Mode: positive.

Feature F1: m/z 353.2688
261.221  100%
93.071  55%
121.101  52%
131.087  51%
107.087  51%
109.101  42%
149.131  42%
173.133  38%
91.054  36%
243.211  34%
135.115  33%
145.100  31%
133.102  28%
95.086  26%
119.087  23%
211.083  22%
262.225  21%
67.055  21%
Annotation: A weak lead: MG 18:3, C21H36O4, [M+H]+. (p = 0.55). Retention 7.5 min.
Fragment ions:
m/z 261.221 C18H29O+ (loss of C3H8O3)
m/z 243.211 C18H27+
m/z 173.133 C13H17+
m/z 149.131 C11H17+
m/z 145.100 C11H13+
m/z 135.115 C10H15+
m/z 133.102 C10H13+
m/z 131.087 C10H11+
m/z 121.101 C9H13+
m/z 109.101 C8H13+
m/z 95.086 C7H11+
m/z 91.054 C7H7+
m/z 67.055 C5H7+

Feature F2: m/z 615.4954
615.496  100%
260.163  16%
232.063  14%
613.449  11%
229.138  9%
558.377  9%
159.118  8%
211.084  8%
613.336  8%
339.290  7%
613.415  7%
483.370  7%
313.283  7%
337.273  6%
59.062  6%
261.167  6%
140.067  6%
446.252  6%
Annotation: No confident formula. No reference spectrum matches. Retention 9.1 min.

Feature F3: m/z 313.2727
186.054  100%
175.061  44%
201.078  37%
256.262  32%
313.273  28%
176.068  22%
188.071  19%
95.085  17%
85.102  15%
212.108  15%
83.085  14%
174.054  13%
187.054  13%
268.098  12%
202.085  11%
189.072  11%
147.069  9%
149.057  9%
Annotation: Best ion formula, uncertain: C19H37O3+. A better scan would help confirm this. Much of the strong signal is not assigned to this ion. Retention 8.2 min.

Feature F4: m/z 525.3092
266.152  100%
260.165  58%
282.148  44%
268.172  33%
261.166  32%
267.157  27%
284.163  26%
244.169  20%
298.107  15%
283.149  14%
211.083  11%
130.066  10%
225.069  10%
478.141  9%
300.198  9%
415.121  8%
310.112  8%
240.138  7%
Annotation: Fragments with one fitting formula: 130.066 C9H8N+. No confident formula. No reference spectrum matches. Retention 5.4 min.

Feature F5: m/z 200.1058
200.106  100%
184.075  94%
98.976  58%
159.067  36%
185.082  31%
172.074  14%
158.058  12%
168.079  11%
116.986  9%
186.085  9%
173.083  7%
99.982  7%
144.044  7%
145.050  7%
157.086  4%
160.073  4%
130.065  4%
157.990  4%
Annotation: Mass differences fit C2H4 to 172.074, CH4O to 168.079, C3H6 to 158.058. No confident formula. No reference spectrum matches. Retention 3.6 min.

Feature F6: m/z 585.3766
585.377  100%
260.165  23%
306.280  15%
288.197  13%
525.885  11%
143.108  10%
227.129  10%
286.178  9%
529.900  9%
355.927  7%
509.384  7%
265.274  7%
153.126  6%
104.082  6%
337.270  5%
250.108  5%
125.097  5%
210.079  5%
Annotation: Fragments with one fitting formula: 125.097 C8H13O+, 104.082 C3H10N3O+. No confident formula. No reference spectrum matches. Retention 9.3 min.

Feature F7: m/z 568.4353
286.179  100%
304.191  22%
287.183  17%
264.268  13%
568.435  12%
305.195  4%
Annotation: Ranked ion formulas (unconfirmed): C29H63NO7P+ 0.09. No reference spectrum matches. Retention 10.9 min.

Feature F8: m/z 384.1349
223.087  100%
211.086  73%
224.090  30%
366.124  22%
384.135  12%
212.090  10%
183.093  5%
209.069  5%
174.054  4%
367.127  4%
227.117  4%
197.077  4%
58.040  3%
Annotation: Mass differences fit H2O to 366.124. No confident formula. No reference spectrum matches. Retention 4.9 min.

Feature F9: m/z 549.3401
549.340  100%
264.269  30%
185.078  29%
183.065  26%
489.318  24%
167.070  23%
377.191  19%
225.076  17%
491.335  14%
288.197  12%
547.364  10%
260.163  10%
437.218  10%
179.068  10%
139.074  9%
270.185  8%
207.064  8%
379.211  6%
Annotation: Mass differences fit C2H4O2 to 489.318. No confident formula. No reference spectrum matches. Retention 9.4 min.

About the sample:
Organism or sample type: Pseudomonas aeruginosa
Acquired on: impact
Study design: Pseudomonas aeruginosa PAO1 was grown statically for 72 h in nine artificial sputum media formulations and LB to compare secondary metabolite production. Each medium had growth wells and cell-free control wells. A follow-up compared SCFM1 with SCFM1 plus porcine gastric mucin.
Sample: porcine gastric mucin % w/v: 0.5; strain: PAO1; time: 72 h; medium: Romling artificial sputum medium; setting: static 24-well plate, 37 C
Data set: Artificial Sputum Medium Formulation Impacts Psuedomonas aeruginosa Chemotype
